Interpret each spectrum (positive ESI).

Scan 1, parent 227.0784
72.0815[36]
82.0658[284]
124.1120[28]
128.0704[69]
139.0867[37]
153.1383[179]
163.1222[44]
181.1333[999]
The ion is C11H12N2NaO2+. Another ion of the same compound would help confirm this. Much of the strong signal is not assigned to this ion. Retention 5.8 min.

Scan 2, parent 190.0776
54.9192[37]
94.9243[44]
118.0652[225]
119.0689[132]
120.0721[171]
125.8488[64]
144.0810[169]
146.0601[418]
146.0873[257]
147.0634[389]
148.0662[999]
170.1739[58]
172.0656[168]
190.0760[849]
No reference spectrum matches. No formula scored well. Precursor loses CO2 to 146.0873. Retention 5.8 min.

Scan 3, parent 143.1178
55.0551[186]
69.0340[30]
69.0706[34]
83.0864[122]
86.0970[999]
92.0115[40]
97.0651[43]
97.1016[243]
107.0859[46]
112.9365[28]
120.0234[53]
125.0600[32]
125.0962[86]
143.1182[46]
C7H15N2O+; most likely C7H14N2O as [M+H]+. No structure assigned. Retention 4.9 min.
Fragment ions: 55.0551: C4H7+ loss of C3H8N2O | 83.0864: C6H11+ loss of CH4N2O | 86.0970: C5H12N+ loss of C2H3NO | 97.0651: C6H9O+ loss of CH6N2 | 143.1182: precursor

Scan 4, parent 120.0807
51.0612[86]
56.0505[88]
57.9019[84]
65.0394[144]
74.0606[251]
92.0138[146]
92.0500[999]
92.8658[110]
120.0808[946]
The ion is C8H10N+. This scan alone may not settle the call. Retention 10.0 min.
Fragment ions: 56.0505: C3H6N+ loss of C5H4 | 65.0394: C5H5+ loss of C3H5N | 92.0500: C6H6N+ loss of C2H4 | 120.0808: precursor

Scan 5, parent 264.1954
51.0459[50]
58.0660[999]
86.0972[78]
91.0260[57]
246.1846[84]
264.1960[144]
C16H26NO2+; most likely C16H25NO2 as [M+H]+. No structure assigned. Retention 9.5 min.
Fragment ions: 58.0660: C3H8N+ | 86.0972: C5H12N+ | 264.1960: precursor
Ranked candidates for C16H25NO2 [M+H]+: Tramadol, COc1cccc(C2(O)CCCCC2CN(C)C)c1: 0.44 | COc1ccc(C2(O)CCCCC2CN(C)C)cc1: 0.05 | Desvenlafaxine, CN(C)CC(c1ccc(O)cc1)C1(O)CCCCC1: 0.04 | not listed: 0.47

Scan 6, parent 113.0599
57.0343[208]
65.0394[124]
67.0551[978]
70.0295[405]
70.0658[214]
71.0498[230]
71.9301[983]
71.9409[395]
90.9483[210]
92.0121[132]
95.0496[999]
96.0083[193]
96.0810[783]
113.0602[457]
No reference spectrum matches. No formula scored well. Precursor loses H2O to 95.0496, C2H2O to 71.0498, CH2O2 to 67.0551. Small ions: 95.0496 C6H7O+, 71.0498 C4H7O+. Retention 12.8 min.

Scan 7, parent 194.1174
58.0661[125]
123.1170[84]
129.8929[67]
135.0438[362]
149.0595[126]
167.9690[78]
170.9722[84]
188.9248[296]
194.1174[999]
[M]+ of C11H16NO2; best candidate, uncertain: (4-carboxyphenyl)methyl-trimethylazanium, C[N+](C)(C)Cc1ccc(C(=O)O)cc1. Retention 3.8 min.
Fragment ions: 58.0661: C3H8N+ | 123.1170: C9H15+ loss of C2HNO2 | 135.0438: C8H7O2+ loss of C3H9N | 149.0595: C9H9O2+ loss of C2H7N | 194.1174: precursor
Ranked candidates for C11H16NO2 [M]+: (4-carboxyphenyl)methyl-trimethylazanium, C[N+](C)(C)Cc1ccc(C(=O)O)cc1: 0.63 | (3-carboxyphenyl)methyl-trimethylazanium, C[N+](C)(C)Cc1cccc(C(=O)O)c1: 0.03 | not listed: 0.34

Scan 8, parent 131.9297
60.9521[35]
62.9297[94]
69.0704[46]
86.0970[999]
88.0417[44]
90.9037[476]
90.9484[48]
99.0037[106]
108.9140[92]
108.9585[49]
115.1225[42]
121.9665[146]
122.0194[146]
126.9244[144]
Likely inorganic or metal-containing ion. Retention 10.3 min.

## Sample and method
Mass spectrometer: Q Exactive
Material: sewage sludge
Method: iterative inclusion list acquisition
Data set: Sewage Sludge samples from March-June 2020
